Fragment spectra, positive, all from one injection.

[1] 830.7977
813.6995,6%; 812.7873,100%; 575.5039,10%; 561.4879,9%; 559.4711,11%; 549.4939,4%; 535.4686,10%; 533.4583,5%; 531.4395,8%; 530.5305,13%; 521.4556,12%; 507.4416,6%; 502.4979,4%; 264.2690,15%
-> C54H104NO4+; most likely C54H103NO4 as [M+H]+. No structure assigned. (p = 0.75). Retention 9.9 min.
Assigned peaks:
  264.2690 C18H34N+
  502.4979 C34H64NO+
  507.4416 C32H59O4+
  521.4556 C33H61O4+
  530.5305 C36H68NO+
  533.4583 C34H61O4+
  561.4879 C36H65O4+
  575.5039 C37H67O4+
  812.7873 C54H102NO3+ (H2O lost)
Possible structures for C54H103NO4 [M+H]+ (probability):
  CCCCCCCCC=CCCCCCCCC(=O)OCC(NC(=O)CCCCCCCCCCCCCCCCC)C(O)C=CCCCCCCCCCCCCC (in silico) (15%)
  none of these (85%)

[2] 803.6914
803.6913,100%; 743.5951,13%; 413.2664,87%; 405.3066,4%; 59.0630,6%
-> Tentative composition C49H91N2O6+. Another ion of the same compound would help confirm this. (p = 0.81). Retention 9.3 min.

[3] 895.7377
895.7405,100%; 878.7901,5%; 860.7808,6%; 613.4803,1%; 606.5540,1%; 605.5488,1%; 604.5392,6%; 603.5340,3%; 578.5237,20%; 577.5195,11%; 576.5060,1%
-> Tentative composition C55H100NaO7+. Retention 9.6 min.

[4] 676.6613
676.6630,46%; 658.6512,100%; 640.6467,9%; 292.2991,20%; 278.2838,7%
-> Tentatively the lipid Cer 44:2;O2 (C44H85NO3, [M+H]+). (p = 0.98). Retention 8.8 min.
Assigned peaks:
  278.2838 C19H36N+
  292.2991 C20H38N+
  658.6512 C44H84NO2+ (H2O lost)
  676.6630 precursor

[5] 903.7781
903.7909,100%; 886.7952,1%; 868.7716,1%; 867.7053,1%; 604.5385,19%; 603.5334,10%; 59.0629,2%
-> Tentative composition C55H103N2O7+. Another ion of the same compound would help confirm this. (p = 0.80). Retention 9.2 min.

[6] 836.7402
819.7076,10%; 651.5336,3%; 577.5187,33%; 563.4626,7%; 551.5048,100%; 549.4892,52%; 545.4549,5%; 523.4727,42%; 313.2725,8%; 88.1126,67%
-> Tentative composition C51H98NO7+. (p = 0.67). Retention 9.8 min.
Assigned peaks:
  313.2725 C19H37O3+
  523.4727 C33H63O4+
  549.4892 C35H65O4+
  551.5048 C35H67O4+
  577.5187 C37H69O4+
  819.7076 C51H95O7+ (NH3 lost)

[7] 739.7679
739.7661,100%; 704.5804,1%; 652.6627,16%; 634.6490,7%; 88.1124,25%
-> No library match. Tentative formulas, best first: C47H99N2O3+ (score 0.19, explains 69%). Low-mass fragments fit 88.1124 C5H14N+. Retention 9.0 min.

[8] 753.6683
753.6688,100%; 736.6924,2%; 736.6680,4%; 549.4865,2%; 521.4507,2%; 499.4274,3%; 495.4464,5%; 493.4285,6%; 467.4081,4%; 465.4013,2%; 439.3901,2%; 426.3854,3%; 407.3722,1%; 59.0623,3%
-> Tentative composition C45H89N2O6+. Another ion of the same compound would help confirm this. Retention 9.5 min.

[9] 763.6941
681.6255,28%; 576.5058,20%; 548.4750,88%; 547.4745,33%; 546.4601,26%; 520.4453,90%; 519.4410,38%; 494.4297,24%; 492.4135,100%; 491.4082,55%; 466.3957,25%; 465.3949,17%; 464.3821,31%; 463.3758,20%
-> The ion is C47H91N2O5+. Another ion of the same compound would help confirm this. Retention 9.3 min.

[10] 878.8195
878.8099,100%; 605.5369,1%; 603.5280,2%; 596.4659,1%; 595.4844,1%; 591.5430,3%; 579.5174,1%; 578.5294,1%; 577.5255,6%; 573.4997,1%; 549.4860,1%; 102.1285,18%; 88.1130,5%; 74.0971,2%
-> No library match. No confident formula. Low-mass fragments fit 102.1285 C6H16N+, 88.1130 C5H14N+, 74.0971 C4H12N+. Retention 10.1 min.

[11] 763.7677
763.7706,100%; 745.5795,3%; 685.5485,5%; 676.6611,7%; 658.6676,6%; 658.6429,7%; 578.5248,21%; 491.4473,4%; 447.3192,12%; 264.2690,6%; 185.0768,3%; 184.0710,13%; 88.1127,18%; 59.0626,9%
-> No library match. No confident formula. Low-mass fragments fit 88.1127 C5H14N+. Retention 8.9 min.

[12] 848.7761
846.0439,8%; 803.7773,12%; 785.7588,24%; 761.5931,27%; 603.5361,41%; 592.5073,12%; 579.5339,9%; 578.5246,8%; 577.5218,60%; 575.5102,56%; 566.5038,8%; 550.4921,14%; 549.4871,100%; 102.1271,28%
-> Tentative composition C53H102NO6+. Likely class: Glycerolipids. (p = 0.83). Retention 9.6 min.
Assigned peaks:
  549.4871 C35H65O4+
  577.5218 C37H69O4+
  579.5339 C37H71O4+
  592.5073 C37H68O5+•
  603.5361 C39H71O4+

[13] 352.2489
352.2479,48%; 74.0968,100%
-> The ion is C20H34NO4+. A better scan would help confirm this. (p = 0.93). Retention 9.0 min.
Assigned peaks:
  74.0968 C4H12N+
  352.2479 precursor

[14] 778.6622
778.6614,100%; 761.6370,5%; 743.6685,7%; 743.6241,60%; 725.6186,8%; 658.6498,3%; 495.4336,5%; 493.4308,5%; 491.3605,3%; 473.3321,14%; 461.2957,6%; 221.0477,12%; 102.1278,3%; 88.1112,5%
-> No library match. No confident formula. Mass differences fit H2O + NH3 to 743.6241. Low-mass fragments fit 102.1278 C6H16N+, 88.1112 C5H14N+. Retention 8.9 min.

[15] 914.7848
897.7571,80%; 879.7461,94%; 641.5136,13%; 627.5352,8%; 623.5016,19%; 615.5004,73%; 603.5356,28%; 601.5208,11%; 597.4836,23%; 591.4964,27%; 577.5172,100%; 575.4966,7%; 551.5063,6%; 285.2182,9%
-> Tentative composition C57H104NO7+. Retention 9.5 min.
Assigned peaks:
  577.5172 C37H69O4+
  591.4964 C37H67O5+
  601.5208 C39H69O4+
  603.5356 C39H71O4+
  615.5004 C39H67O5+
  627.5352 C41H71O4+
  641.5136 C41H69O5+
  879.7461 C57H99O6+ (H2O + NH3 lost)
  897.7571 C57H101O7+ (NH3 lost)

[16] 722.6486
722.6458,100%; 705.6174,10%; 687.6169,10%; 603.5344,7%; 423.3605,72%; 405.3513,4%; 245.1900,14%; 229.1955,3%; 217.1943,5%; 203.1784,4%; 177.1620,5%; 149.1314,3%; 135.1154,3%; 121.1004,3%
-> Tentative composition C45H86NO5+. The selected precursor is its M+2 isotope peak. Retention 9.0 min.

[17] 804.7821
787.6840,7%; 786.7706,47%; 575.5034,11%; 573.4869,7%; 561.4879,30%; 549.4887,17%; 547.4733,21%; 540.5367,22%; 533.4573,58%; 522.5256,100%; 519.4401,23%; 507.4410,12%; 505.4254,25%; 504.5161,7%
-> Tentative composition C52H102NO4+. (p = 0.53). Retention 9.7 min.
Assigned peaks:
  504.5161 C34H66NO+
  507.4410 C32H59O4+
  522.5256 C34H68NO2+
  540.5367 C34H70NO3+
  549.4887 C35H65O4+
  786.7706 C52H100NO3+ (H2O lost)
Possible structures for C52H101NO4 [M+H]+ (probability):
  CCCCCCCCC=CCCCCCCCC(=O)OCC(NC(=O)CCCCCCCCCCCCCCC)C(O)CCCCCCCCCCCCCCC (in silico) (14%)
  none of these (86%)

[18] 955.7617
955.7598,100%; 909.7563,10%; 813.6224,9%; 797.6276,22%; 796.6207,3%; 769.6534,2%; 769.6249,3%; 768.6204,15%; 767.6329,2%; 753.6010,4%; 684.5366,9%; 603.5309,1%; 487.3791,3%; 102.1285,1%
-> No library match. No confident formula. Mass differences fit CH2O2 to 909.7563. Low-mass fragments fit 102.1285 C6H16N+. Retention 10.1 min.

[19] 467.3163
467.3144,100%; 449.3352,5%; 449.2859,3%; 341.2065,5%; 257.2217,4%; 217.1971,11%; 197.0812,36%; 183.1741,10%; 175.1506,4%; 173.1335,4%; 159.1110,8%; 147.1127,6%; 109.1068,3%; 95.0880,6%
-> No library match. No confident formula. Low-mass fragments fit 173.1335 C13H17+, 147.1127 C6H15N2O2+. Retention 9.5 min.

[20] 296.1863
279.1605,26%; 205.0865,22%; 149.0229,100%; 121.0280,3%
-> Likely Dibutyl phthalate, CCCCOC(=O)c1ccccc1C(=O)OCCCC or a close isomer (C16H22O4, [M+NH4]+). Likely class: Benzene and substituted derivatives. A better scan would help confirm this. (p = 0.83). Retention 9.6 min.
Assigned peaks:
  149.0229 C8H5O3+
  279.1605 C16H23O4+ (NH3 lost)
Possible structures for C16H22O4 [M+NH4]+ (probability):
  Dibutyl phthalate, CCCCOC(=O)c1ccccc1C(=O)OCCCC (83%)
  Diisobutyl phthalate, CC(C)COC(=O)c1ccccc1C(=O)OCC(C)C (3%)
  none of these (14%)

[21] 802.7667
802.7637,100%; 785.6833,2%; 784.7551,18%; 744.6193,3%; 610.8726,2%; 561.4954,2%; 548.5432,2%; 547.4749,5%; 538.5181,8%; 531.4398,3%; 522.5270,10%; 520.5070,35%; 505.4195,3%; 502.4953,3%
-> C52H100NO4+; most likely C52H99NO4 as [M+H]+. No structure assigned. A better scan would help confirm this. (p = 0.72). Retention 9.5 min.
Assigned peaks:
  520.5070 C34H66NO2+
  522.5270 C34H68NO2+
  538.5181 C34H68NO3+
  547.4749 C35H63O4+
  548.5432 C36H70NO2+
  784.7551 C52H98NO3+ (H2O lost)
  802.7637 precursor
Possible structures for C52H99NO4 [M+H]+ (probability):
  CCCCCCCCC=CCCCCCCCC(=O)OCC(NC(=O)CCCCCCCCCCCCCCC)C(O)C=CCCCCCCCCCCCCC (27%)
  CCCCCCCCC=CCCCCCCCC(=O)NC(COC(=O)CCCCCCCCCCCCCCC)C(O)C=CCCCCCCCCCCCCC (4%)
  none of these (69%)

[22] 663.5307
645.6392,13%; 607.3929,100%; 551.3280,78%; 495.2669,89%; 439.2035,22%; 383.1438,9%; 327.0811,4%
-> Tentative composition C39H76KO5+. Another ion of the same compound would help confirm this. Retention 8.9 min.

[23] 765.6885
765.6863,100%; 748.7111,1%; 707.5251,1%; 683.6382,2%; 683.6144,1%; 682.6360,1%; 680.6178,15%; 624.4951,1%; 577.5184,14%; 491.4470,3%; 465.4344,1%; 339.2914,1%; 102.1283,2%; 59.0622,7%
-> Tentative composition C50H89N2O3+. Another ion of the same compound would help confirm this. (p = 0.56). Retention 9.2 min.
Assigned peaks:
  102.1283 C6H16N+
  491.4470 C32H59O3+
  680.6178 C45H80N2O2+•
  683.6144 C49H79O+ (CH10N2O2 lost)
  683.6382 C49H81N+•
  765.6863 precursor

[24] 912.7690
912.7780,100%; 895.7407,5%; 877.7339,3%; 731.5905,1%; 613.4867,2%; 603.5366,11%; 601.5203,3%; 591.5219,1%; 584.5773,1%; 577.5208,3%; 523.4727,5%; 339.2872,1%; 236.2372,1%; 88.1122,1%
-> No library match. No confident formula. Mass differences fit NH3 to 895.7407. Low-mass fragments fit 88.1122 C5H14N+. Retention 9.9 min.

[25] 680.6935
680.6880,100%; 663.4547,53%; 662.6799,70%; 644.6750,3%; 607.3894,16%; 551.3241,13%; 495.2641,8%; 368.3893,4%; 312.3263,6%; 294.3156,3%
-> C44H90NO3+; most likely C44H89NO3 as [M+H]+. No structure assigned. Retention 9.4 min.

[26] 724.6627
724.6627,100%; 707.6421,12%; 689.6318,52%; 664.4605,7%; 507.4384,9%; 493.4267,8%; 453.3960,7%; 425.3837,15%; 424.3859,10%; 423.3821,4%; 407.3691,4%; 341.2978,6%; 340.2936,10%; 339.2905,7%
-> Tentative composition C48H86NO3+. Another ion of the same compound would help confirm this. Retention 9.2 min.

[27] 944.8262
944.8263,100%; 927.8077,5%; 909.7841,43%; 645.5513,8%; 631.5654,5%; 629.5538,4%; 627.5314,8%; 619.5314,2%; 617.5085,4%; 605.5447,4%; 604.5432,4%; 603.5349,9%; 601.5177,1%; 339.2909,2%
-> The ion is C59H110NO7+. Retention 9.7 min.

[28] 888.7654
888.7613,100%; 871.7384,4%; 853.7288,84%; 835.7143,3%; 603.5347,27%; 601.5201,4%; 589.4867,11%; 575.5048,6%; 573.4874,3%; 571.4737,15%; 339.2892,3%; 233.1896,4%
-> C55H102NO7+; most likely C55H98O7 as [M+NH4]+. No structure assigned. (p = 0.94). Retention 9.2 min.
Assigned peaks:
  233.1896 C16H25O+
  571.4737 C37H63O4+
  575.5048 C37H67O4+
  601.5201 C39H69O4+
  603.5347 C39H71O4+
  835.7143 C55H95O5+ (2 H2O + NH3 lost)
  853.7288 C55H97O6+ (H2O + NH3 lost)
  871.7384 C55H99O7+ (NH3 lost)
  888.7613 precursor

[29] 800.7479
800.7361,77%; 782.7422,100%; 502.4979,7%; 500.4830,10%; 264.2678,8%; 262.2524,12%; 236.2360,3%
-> C52H98NO4+; most likely C52H97NO4 as [M+H]+. No structure assigned. (p = 0.87). Retention 9.4 min.
Assigned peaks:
  262.2524 C18H32N+
  264.2678 C18H34N+
  500.4830 C34H62NO+
  502.4979 C34H64NO+
  782.7422 C52H96NO3+ (H2O lost)
Possible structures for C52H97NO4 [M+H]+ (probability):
  CCCCCC=CCC=CCCCCCCCC(=O)OCC(NC(=O)CCCCCCCCCCCCCCC)C(O)C=CCCCCCCCCCCCCC (in silico) (8%)
  CCCCCC=CCC=CCCCCCCCC(=O)NC(COC(=O)CCCCCCCCCCCCCCC)C(O)C=CCCCCCCCCCCCCC (in silico) (3%)
  none of these (89%)

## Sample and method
Source: Homo sapiens
Medium: delipidated serum DMEM
Dose: 200 µM oleate for 24 h
Material: HuH-7_Lok liver cell line cells
Strain: HuH-7_Lok
Genotype: PNPLA3 wild type overexpression
Treatment: BSA-oleate
Dataset: Metabolomics Workbench ST000679 - GNPS - Functional genomics study on Non Alcoholic fatty liver disease (NAFLD) - part II
